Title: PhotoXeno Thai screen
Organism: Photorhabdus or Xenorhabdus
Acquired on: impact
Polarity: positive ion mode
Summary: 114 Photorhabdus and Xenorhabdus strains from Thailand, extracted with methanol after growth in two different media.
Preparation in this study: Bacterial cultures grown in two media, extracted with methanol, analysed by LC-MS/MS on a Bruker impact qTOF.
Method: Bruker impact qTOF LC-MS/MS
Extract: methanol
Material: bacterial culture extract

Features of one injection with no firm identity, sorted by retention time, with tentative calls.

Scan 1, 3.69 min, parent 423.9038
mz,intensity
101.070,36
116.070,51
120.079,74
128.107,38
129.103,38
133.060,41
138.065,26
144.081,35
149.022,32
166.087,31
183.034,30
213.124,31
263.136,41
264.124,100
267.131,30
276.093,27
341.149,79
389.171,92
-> Small ions: 116.070 C5H10NO2+, 101.070 C4H9N2O+.

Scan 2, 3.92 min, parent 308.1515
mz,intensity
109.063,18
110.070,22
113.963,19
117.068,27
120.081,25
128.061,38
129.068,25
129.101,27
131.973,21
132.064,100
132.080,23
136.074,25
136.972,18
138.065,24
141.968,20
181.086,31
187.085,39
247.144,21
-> Small ions: 132.064 C5H10NO3+.

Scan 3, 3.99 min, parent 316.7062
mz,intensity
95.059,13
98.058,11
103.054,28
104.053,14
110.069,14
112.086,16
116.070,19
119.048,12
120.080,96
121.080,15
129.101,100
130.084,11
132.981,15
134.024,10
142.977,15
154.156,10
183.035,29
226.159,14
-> Small ions: 116.070 C5H10NO2+.
